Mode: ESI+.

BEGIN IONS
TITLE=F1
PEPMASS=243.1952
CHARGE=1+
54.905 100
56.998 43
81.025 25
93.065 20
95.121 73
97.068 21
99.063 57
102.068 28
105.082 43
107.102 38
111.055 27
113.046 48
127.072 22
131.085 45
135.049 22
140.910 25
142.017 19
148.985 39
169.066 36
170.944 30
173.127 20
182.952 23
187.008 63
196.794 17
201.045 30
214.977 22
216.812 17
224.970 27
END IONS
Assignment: Unknown. Elutes at 12 s.

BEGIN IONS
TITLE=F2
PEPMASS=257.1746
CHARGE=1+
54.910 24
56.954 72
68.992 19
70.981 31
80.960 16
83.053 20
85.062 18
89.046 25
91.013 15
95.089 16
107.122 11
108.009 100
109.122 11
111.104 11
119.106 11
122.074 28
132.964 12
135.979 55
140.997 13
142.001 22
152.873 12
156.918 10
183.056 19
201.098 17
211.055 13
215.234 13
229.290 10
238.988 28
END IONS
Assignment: No confident match or formula. Elutes at 13 s.

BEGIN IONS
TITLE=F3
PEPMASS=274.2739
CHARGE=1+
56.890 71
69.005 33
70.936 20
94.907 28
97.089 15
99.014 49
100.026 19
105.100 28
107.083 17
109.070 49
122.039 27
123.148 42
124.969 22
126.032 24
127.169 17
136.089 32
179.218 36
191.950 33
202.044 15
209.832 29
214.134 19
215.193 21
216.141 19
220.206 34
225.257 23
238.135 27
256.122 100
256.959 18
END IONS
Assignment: Best ion formula, uncertain: C16H36NO2+. Some main peaks are unassigned, so the spectrum may be mixed. Elutes at 13 s.

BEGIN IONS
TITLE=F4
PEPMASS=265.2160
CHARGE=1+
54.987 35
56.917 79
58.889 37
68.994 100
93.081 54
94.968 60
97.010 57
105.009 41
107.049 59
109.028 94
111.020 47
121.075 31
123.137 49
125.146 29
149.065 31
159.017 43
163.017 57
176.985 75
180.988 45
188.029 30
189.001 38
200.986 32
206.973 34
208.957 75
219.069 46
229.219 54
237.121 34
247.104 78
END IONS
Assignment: Not annotated. Elutes at 13 s.

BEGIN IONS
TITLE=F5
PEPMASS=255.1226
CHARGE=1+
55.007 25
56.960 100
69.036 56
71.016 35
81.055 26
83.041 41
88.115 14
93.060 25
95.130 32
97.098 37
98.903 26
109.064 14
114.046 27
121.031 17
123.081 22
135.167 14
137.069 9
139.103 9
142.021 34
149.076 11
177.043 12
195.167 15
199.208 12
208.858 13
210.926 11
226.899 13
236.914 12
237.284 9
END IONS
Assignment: Mass differences fit C5H8O4 to 123.081, C6H10O4 to 109.064. Elutes at 12 s.

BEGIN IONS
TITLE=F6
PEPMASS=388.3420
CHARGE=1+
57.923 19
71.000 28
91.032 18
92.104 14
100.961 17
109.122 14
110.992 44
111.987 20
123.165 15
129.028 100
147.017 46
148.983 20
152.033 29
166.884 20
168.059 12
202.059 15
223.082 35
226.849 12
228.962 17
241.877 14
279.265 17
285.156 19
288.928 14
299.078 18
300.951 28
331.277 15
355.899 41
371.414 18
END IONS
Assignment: Best ion formula, uncertain: C22H46NO4+. Some main peaks are unassigned, so the spectrum may be mixed. Elutes at 13 s.

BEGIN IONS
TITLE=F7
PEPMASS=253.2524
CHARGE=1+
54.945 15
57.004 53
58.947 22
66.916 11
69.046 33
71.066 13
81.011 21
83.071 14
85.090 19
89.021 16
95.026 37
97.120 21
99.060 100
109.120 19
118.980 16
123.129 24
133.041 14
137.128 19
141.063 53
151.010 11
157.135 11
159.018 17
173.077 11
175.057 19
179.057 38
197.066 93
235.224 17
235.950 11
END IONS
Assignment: Best ion formula, uncertain: C17H33O+. This ion alone may not settle the call. Some main peaks are unassigned, so the spectrum may be mixed. Elutes at 13 s.

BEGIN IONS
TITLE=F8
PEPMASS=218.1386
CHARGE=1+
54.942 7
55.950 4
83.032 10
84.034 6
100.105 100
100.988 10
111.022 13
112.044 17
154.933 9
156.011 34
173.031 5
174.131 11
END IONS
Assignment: Best ion formula, uncertain: C10H20NO4+. Some main peaks are unassigned, so the spectrum may be mixed. Elutes at 13 s.

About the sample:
Organism: Homo sapiens
MS platform: Orbitrap Eclipse
Material: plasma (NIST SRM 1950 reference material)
Method: MS/MS in quadrupole linear ion trap
Study: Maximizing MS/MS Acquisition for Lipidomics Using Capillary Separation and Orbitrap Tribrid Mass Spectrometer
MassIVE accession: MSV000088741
